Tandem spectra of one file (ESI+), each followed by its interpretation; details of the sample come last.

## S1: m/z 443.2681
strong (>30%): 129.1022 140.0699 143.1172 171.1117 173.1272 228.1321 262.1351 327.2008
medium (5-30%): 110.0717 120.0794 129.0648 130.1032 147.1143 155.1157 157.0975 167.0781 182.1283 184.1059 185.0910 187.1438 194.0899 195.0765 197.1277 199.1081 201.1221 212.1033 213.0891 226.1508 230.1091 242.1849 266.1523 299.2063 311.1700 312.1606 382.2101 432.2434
Fragments with one fitting formula: 129.0648 C5H9N2O2+. tR 3.7 min.

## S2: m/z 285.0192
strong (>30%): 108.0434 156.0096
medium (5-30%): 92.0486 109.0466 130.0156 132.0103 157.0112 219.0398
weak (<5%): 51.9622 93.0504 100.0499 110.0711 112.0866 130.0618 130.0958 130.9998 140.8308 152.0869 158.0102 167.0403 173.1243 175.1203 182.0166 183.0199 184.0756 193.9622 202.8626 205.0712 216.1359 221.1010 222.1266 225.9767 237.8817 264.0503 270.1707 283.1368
Likely Sulfachloropyridazine, Nc1ccc(S(=O)(=O)Nc2ccc(Cl)nn2)cc1 (C10H9ClN4O2S, [M+H]+). Class: Benzene and substituted derivatives. tR 3.4 min.
Chance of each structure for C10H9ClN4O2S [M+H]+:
- Sulfachloropyridazine, Nc1ccc(S(=O)(=O)Nc2ccc(Cl)nn2)cc1 0.75
- Sulfaclozine, Nc1ccc(S(=O)(=O)Nc2cncc(Cl)n2)cc1 0.04
- not listed 0.21
Annotated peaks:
- 92.0486 C6H6N+ (*c1ccc(N)cc1)
- 108.0434 C6H6NO+
- 130.0156 C4H5ClN3+ (*Nc1ccc(Cl)nn1)
- 132.0103 C4H6NO2S+
- 156.0096 C4H4N4OS+•

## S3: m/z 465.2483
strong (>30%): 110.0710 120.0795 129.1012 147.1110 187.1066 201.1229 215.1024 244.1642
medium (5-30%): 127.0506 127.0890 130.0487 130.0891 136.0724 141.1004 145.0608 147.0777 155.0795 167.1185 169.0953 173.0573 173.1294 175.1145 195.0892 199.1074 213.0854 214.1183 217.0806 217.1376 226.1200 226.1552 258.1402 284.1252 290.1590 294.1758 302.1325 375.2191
Fragments with one fitting formula: 130.0487 C5H8NO3+. tR 3.5 min.

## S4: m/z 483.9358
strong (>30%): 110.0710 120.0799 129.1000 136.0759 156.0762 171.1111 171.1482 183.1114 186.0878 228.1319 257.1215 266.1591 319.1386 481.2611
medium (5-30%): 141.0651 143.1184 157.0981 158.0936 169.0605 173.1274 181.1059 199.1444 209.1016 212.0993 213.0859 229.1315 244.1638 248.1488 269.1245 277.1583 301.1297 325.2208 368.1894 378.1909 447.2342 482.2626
Fragments with one fitting formula: 156.0762 C6H10N3O2+, 141.0651 C6H9N2O2+, 136.0759 C8H10NO+, 110.0710 C5H8N3+. tR 3.4 min.

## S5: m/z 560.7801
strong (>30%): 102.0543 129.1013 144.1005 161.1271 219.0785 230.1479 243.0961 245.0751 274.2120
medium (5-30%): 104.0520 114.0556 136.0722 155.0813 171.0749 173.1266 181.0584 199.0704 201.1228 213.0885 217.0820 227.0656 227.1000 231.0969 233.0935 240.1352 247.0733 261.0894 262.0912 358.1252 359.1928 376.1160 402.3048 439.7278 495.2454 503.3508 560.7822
Fragments with one fitting formula: 171.0749 C7H11N2O3+, 155.0813 C7H11N2O2+, 102.0543 C4H8NO2+. tR 3.7 min.

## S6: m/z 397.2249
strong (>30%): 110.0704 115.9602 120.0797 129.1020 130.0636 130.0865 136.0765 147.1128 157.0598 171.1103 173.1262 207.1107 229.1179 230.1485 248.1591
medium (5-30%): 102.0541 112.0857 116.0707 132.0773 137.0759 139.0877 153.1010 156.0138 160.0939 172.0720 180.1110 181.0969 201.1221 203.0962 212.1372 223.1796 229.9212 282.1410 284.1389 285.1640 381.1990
Fragments with one fitting formula: 157.0598 C6H9N2O3+, 130.0865 C6H12NO2+, 116.0707 C5H10NO2+, 110.0704 C5H8N3+, 102.0541 C4H8NO2+. tR 3.5 min.

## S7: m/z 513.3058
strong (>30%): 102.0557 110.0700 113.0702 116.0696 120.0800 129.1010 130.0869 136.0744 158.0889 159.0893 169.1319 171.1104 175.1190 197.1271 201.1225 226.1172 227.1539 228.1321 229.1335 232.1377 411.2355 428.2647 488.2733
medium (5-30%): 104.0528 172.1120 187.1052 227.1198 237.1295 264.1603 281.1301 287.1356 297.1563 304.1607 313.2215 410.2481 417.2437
Fragments with one fitting formula: 116.0696 C5H10NO2+, 113.0702 C5H9N2O+, 110.0700 C5H8N3+. tR 3.6 min.

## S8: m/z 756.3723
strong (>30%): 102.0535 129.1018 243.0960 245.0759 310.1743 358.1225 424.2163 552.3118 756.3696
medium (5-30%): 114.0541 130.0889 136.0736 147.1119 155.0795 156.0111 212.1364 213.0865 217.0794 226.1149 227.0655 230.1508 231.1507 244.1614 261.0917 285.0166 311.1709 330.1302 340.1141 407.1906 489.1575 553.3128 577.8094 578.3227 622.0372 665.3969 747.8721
Fragments with one fitting formula: 147.1119 C6H15N2O2+, 114.0541 C5H8NO2+. tR 3.6 min.

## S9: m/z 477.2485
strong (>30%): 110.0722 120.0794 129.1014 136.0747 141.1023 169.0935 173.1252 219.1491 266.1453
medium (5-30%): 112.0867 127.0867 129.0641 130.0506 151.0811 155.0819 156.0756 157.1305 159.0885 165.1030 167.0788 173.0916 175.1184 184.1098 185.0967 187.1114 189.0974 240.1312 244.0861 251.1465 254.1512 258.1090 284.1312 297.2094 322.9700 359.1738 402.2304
Fragments with one fitting formula: 173.0916 C7H13N2O3+, 156.0756 C6H10N3O2+, 141.1023 C7H13N2O+, 127.0867 C6H11N2O+. tR 3.4 min.

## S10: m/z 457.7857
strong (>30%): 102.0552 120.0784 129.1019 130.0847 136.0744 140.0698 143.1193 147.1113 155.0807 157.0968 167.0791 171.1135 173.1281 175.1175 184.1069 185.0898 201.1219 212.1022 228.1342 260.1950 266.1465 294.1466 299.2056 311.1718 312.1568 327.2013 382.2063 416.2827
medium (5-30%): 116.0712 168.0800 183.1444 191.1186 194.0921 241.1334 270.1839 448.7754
Fragments with one fitting formula: 157.0968 C7H13N2O2+, 102.0552 C4H8NO2+. tR 3.4 min.

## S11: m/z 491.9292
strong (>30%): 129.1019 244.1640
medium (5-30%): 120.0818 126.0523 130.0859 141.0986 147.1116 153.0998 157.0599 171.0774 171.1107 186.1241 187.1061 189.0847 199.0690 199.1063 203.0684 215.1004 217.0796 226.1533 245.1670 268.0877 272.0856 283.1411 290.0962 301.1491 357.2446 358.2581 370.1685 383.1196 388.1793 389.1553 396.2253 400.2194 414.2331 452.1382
Fragments with one fitting formula: 157.0599 C6H9N2O3+, 147.1116 C6H15N2O2+, 130.0859 C6H12NO2+. tR 3.5 min.

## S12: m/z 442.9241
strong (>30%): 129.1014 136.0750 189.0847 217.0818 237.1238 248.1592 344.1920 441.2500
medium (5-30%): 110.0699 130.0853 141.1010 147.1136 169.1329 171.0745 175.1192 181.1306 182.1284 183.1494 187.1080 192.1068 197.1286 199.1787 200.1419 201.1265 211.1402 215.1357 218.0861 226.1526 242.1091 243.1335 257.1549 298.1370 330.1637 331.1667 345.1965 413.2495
Fragments with one fitting formula: 169.1329 C9H17N2O+, 136.0750 C8H10NO+. tR 3.6 min.

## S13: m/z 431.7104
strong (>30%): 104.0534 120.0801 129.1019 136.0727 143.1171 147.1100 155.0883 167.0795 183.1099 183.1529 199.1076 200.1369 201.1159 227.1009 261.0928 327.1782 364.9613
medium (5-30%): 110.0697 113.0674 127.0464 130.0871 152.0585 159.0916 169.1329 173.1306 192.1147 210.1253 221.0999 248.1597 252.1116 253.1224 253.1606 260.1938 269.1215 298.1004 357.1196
Fragments with one fitting formula: 169.1329 C9H17N2O+, 159.0916 C10H11N2+. tR 3.4 min.

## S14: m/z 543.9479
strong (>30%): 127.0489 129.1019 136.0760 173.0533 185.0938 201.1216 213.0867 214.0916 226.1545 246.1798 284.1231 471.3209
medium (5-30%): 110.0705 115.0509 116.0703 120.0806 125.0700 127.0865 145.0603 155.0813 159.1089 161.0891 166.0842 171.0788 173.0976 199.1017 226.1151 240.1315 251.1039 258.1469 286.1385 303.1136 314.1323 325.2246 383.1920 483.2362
Fragments with one fitting formula: 145.0603 C5H9N2O3+, 127.0865 C6H11N2O+, 116.0703 C5H10NO2+, 110.0705 C5H8N3+. tR 3.5 min.

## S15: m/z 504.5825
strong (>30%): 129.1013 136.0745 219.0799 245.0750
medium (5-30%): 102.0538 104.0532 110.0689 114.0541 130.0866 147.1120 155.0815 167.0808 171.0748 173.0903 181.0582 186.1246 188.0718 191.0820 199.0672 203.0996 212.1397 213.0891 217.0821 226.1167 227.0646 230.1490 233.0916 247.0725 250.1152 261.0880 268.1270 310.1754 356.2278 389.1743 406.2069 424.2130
Fragments with one fitting formula: 147.1120 C6H15N2O2+, 114.0541 C5H8NO2+, 102.0538 C4H8NO2+. tR 3.5 min.

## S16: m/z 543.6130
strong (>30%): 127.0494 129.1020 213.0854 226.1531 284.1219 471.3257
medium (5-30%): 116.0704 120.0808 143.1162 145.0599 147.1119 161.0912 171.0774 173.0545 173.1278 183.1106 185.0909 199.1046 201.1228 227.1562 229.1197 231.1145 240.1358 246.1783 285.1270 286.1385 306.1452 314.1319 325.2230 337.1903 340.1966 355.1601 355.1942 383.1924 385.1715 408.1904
Fragments with one fitting formula: 173.1278 C8H17N2O2+, 173.0545 C6H9N2O4+, 161.0912 C6H13N2O3+, 147.1119 C6H15N2O2+, 145.0599 C5H9N2O3+, 127.0494 C5H7N2O2+, 116.0704 C5H10NO2+. tR 3.5 min.

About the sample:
Organism or sample type: Homo sapiens
Mass spectrometer: maXis
Preparation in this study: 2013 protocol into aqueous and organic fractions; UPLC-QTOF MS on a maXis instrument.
Material: gastrointestinal mucosal biopsy or stool
Method: aqueous extract, maXis
Dataset: Human dataset
MassIVE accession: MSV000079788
